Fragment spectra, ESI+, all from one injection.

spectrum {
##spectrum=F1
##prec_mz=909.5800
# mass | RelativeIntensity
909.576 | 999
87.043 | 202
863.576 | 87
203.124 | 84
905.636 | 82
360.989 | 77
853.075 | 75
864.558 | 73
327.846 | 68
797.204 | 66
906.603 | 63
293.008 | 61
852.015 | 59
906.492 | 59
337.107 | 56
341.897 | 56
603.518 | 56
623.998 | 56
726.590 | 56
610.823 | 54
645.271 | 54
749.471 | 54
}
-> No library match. No confident formula. Neutral losses: CH3NO to 864.558, CH2O2 to 863.576. It comes off at 6.9 min.

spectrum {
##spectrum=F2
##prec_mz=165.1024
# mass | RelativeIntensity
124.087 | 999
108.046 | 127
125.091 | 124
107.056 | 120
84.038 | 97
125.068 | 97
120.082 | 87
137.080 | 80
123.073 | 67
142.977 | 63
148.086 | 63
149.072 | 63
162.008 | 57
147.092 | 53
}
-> Tentative composition C9H13N2O+. The call may need more than this one scan. Some main peaks are unassigned, so the spectrum may be mixed. It comes off at 7.1 min.

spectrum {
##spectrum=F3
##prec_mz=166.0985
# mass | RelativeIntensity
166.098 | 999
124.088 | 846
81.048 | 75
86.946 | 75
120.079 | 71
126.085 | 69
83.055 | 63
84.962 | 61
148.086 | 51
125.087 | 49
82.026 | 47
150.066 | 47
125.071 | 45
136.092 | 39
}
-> C8H12N3O+; most likely C8H11N3O as [M+H]+. No structure assigned. Class: Organonitrogen compounds. This scan alone may not settle the call. Estimated probability 0.87. It comes off at 7.2 min.
Peak assignments: 124.088 C6H10N3+ (loss of C2H2O); 125.071 C6H9N2O+ (loss of C2H3N); 148.086 C8H10N3+ (loss of H2O); 150.066 C7H8N3O+ (loss of CH4); 166.098 C8H12N3O+ (precursor)
Ranked candidates for C8H11N3O [M+H]+: 0.06 N-(2,5-dimethylpyrimidin-4-yl)acetamide, CC(=O)Nc1nc(C)ncc1C (in silico); 0.05 N-(2,6-dimethylpyrimidin-4-yl)acetamide, CC(=O)Nc1cc(C)nc(C)n1 (in silico); 0.05 N-(4,6-dimethylpyrimidin-2-yl)acetamide, CC(=O)Nc1nc(C)cc(C)n1; 0.84 none of these

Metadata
MS platform: impact
Study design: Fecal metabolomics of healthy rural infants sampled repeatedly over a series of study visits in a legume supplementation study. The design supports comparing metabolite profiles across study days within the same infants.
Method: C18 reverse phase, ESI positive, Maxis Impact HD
Run type: blank
Title: Malawi Legume Study
